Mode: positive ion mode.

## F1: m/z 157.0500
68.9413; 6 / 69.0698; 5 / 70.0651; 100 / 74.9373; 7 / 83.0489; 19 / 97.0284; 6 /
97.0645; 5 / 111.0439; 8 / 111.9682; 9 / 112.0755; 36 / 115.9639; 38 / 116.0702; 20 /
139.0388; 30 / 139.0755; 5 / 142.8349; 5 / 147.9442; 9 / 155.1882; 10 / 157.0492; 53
Precursor loses H2O to 139.0388, C2H2O3 to 83.0489. Small ions: 97.0284 C5H5O2+, 69.0698 C5H9+. RT = 2.2 min

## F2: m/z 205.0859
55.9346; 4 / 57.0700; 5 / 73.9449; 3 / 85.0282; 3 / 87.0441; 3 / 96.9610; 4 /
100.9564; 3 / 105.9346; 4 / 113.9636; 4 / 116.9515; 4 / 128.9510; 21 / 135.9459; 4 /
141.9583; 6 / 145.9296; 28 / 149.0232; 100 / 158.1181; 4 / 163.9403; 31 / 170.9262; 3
[M+H-H2O]+ of C12H14O4; best candidate, uncertain: Monobutyl phthalate, CCCCOC(=O)c1ccccc1C(=O)O. Likely class: Benzene and substituted derivatives. (p = 0.59). RT = 2.2 min.
Possible structures for C12H14O4 [M+H-H2O]+ (probability): Monobutyl phthalate, CCCCOC(=O)c1ccccc1C(=O)O, p=0.59; something else, p=0.41
Peaks: m/z 149.0232 C8H5O3+; m/z 57.0700 C4H9+

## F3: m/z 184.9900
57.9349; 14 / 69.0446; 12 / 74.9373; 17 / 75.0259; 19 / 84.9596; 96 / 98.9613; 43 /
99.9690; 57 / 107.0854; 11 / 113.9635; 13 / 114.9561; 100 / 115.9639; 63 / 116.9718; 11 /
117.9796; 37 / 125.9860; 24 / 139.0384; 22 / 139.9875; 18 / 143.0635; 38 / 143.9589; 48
Likely inorganic or metal-containing ion. (p = 0.80). RT = 2.2 min

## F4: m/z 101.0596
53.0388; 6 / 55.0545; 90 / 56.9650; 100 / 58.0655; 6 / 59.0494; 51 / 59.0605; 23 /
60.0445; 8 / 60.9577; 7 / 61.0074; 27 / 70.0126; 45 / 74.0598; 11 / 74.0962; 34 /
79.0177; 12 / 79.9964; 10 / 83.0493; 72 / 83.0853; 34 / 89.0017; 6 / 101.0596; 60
The ion is C5H9O2+. Possibly formed in the source. RT = 2.2 min

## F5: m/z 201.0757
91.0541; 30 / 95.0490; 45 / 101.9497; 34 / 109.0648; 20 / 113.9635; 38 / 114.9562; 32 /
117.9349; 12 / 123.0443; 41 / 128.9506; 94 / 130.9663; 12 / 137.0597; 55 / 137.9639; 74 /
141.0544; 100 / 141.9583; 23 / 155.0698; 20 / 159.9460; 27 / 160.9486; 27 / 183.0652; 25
Ion C9H13O5+, likely [M+H]+ of C9H12O5; structure open. RT = 2.3 min

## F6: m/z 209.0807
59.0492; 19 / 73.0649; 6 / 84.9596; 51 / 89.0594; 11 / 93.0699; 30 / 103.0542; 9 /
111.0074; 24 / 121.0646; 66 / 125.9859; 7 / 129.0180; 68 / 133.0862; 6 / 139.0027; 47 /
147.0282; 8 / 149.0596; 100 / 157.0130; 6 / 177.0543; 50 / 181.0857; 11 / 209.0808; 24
The ion is C11H13O4+. This scan alone may not settle the call. (p = 0.98). RT = 2.3 min.
Peaks: m/z 209.0808 precursor; m/z 181.0857 C10H13O3+; m/z 177.0543 C10H9O3+; m/z 149.0596 C9H9O2+; m/z 129.0180 C5H5O4+; m/z 121.0646 C8H9O+; m/z 111.0074 C5H3O3+; m/z 103.0542 C8H7+; m/z 93.0699 C7H9+; m/z 89.0594 C4H9O2+; m/z 73.0649 C4H9O+; m/z 59.0492 C3H7O+

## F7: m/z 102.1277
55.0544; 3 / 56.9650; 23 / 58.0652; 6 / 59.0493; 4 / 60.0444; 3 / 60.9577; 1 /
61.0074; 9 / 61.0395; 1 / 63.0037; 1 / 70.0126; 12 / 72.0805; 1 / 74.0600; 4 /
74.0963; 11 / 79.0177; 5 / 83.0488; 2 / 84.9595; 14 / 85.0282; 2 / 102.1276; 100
The ion is C6H16N+. RT = 2.3 min

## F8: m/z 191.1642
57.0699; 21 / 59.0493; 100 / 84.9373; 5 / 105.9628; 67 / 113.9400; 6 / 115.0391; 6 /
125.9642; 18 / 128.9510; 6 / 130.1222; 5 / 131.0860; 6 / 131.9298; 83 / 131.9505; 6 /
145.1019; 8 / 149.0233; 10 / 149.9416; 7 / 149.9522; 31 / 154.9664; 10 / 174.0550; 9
Ion C10H23O3+, likely [M+H]+ of C10H22O3; structure open. Some main peaks are unassigned, so the spectrum may be mixed. RT = 2.3 min

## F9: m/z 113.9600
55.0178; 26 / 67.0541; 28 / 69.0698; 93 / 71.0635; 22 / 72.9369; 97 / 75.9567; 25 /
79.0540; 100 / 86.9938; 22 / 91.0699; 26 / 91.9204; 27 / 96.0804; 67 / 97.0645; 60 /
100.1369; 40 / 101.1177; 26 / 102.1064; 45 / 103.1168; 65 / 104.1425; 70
No annotation. RT = 2.3 min

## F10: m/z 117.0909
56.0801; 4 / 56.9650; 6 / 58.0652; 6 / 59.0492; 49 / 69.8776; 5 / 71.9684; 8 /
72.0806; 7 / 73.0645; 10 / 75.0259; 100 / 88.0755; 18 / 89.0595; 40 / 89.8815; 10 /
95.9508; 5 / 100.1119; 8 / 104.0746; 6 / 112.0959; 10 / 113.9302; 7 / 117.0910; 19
The ion is C6H13O2+. This scan alone may not settle the call. RT = 2.3 min

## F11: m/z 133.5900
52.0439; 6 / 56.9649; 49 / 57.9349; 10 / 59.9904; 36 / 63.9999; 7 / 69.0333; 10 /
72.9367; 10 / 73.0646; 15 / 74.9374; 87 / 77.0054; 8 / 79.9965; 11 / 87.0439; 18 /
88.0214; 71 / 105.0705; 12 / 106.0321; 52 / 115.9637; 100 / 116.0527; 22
Likely inorganic or metal-containing ion. (p = 0.80). RT = 2.3 min

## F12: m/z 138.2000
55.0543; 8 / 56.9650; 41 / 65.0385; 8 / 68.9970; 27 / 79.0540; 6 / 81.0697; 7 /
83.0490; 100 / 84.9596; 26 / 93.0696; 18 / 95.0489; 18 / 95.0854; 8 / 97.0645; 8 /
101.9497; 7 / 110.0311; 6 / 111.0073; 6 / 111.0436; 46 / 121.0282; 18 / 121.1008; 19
Unknown. RT = 2.3 min

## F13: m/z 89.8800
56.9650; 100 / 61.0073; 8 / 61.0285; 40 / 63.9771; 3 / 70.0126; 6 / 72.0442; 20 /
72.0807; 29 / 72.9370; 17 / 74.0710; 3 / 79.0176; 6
Unknown. RT = 2.3 min

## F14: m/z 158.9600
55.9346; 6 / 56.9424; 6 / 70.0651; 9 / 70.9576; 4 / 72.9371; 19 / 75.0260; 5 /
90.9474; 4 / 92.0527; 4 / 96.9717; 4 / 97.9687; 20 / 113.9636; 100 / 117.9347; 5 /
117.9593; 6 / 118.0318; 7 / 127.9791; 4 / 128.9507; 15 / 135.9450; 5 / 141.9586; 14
Likely inorganic or metal-containing ion. (p = 0.80). RT = 2.3 min

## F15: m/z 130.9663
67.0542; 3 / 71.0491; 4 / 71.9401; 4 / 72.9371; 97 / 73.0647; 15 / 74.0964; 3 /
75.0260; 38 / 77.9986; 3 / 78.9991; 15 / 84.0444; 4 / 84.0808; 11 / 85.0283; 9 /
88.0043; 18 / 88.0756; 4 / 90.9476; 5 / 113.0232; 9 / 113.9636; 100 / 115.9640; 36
Probably not a sample metabolite as such: iron adduct ion, FeC2H5NO2+. (p = 0.97). RT = 2.3 min

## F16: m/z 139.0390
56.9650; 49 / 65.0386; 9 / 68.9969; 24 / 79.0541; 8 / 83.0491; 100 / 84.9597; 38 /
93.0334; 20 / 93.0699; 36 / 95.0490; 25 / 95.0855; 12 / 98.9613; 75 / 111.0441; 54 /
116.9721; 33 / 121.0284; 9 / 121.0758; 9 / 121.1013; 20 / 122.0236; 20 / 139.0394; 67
The ion is C7H7O3+. RT = 2.3 min

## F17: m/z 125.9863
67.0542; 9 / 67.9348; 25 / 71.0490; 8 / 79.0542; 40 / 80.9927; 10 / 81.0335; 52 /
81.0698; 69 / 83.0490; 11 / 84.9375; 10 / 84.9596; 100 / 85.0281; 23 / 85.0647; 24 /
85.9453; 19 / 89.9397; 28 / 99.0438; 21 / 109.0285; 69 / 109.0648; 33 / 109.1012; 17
Unknown. RT = 2.3 min

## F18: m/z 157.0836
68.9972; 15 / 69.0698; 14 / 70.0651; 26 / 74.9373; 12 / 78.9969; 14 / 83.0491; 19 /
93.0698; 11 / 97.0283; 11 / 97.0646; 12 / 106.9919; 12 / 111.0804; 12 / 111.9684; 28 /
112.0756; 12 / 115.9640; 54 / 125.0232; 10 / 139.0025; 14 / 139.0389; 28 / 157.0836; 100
Small ions: 112.0756 C6H10NO+, 97.0283 C5H5O2+, 83.0491 C5H7O+. RT = 2.4 min

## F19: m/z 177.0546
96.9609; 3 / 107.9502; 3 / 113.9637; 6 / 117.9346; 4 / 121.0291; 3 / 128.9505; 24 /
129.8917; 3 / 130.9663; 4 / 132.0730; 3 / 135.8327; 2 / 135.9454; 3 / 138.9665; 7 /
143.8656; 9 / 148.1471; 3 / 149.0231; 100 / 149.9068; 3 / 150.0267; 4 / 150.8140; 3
Likely Monoethyl phthalate, CCOC(=O)c1ccccc1C(=O)O or a close isomer (C10H10O4, [M+H-H2O]+). (p = 0.87). RT = 2.4 min.
Possible structures for C10H10O4 [M+H-H2O]+ (probability): Monoethyl phthalate, CCOC(=O)c1ccccc1C(=O)O, p=0.42; something else, p=0.58
Peaks: m/z 149.0231 C8H5O3+

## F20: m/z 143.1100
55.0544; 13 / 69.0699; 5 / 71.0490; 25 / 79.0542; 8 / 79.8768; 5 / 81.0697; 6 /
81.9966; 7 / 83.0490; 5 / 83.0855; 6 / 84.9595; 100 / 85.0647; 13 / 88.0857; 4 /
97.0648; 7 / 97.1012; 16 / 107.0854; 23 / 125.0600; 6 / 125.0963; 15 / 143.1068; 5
No confident match or formula. RT = 2.4 min

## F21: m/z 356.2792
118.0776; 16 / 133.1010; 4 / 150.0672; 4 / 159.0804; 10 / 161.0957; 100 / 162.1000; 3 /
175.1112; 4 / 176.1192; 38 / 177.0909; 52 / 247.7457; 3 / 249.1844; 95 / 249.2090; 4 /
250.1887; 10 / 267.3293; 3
[M+NH4]+ of C20H34O4; best candidate, uncertain: 1,4-bis(2-tert-butylperoxypropan-2-yl)benzene, CC(C)(C)OOC(C)(C)c1ccc(C(C)(C)OOC(C)(C)C)cc1. (p = 0.57). RT = 2.4 min.
Possible structures for C20H34O4 [M+NH4]+ (probability): 1,4-bis(2-tert-butylperoxypropan-2-yl)benzene, CC(C)(C)OOC(C)(C)c1ccc(C(C)(C)OOC(C)(C)C)cc1, p=0.57; something else, p=0.43
Peaks: m/z 177.0909 C11H13O2+; m/z 176.1192 C12H16O+•; m/z 175.1112 C12H15O+; m/z 161.0957 C11H13O+; m/z 159.0804 C11H11O+; m/z 118.0776 C9H10+•

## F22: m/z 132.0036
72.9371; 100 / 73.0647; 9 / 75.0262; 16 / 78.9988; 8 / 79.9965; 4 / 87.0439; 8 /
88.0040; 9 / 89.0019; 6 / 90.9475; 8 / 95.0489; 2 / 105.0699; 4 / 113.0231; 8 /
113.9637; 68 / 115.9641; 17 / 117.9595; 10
No annotation. RT = 2.4 min

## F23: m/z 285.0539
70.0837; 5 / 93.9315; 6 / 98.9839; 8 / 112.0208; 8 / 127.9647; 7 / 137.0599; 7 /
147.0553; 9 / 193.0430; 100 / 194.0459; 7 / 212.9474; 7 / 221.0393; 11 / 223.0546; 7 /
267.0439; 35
Ion C11H13N2O5S+, likely [M+H]+ of C11H12N2O5S; structure open. (p = 0.82). RT = 2.4 min.
Peaks: m/z 267.0439 C11H11N2O4S+; m/z 193.0430 C9H9N2OS+; m/z 147.0553 C8H7N2O+; m/z 137.0599 C8H9O2+; m/z 112.0208 C5H6NS+

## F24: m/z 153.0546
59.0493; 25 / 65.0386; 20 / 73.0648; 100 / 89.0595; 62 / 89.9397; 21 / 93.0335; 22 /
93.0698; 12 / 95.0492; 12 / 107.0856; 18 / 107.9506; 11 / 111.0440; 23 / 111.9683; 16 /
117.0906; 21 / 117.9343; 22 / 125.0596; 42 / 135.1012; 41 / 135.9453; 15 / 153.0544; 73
The ion is C8H9O3+. RT = 2.4 min

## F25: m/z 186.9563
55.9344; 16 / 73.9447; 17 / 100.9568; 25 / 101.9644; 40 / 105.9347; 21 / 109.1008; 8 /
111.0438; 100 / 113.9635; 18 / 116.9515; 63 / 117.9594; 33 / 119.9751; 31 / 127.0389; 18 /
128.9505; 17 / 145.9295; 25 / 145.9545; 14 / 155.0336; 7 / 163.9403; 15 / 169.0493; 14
Likely inorganic or metal-containing ion. (p = 0.80). RT = 2.4 min

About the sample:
The study covers: Bacteria, Fungi
Instrument: Q Exactive Plus
Method: reverse phase LC-MS/MS, Q Exactive Plus
Material: wood shavings extract
Extract: 50% methanol soak
Title: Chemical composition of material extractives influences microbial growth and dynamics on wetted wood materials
Tags: metabolomics, built environment, wood
